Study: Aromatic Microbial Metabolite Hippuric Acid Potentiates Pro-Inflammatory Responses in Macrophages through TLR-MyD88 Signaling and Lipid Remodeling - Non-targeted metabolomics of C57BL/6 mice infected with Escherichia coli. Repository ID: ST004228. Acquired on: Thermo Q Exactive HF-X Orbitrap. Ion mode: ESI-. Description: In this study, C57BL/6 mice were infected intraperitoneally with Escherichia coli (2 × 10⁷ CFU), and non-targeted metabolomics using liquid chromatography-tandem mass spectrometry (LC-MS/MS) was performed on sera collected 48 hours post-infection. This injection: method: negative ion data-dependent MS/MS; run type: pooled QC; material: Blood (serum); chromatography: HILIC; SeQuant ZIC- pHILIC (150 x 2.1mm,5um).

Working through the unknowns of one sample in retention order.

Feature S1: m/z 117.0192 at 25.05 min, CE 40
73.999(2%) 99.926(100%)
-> Best ion formula, uncertain: C4H5O4-. The spectrum may be mixed.

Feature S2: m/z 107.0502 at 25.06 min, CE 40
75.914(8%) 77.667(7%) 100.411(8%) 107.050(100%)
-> The ion is C7H7O-. Possibly formed in the source.

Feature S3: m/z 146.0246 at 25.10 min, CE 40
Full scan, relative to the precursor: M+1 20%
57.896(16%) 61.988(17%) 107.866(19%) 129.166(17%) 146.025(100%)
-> Best ion formula, uncertain: C8H4NO2-.

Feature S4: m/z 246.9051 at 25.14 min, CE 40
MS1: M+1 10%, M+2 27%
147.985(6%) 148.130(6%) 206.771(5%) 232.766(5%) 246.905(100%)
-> Likely inorganic or metal-containing ion.

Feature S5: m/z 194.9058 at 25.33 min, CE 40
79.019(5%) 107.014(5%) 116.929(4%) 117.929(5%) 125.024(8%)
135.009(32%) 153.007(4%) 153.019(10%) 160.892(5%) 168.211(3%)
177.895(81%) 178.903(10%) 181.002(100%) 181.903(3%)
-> No annotation.

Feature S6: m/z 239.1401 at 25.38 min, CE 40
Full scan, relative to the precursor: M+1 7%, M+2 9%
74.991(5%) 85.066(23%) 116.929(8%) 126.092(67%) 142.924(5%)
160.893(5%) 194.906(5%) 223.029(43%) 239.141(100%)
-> Best ion formula, uncertain: C12H19N2O3-.
Fragment ions: 239.141 C12H19N2O3- precursor; 126.092 C7H12NO-; 85.066 C5H9O-

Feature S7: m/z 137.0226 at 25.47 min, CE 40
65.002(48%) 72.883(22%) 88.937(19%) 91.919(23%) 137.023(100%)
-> Likely inorganic or metal-containing ion. The spectrum may be mixed.

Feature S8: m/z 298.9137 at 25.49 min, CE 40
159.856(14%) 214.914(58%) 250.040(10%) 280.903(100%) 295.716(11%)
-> Likely inorganic or metal-containing ion.
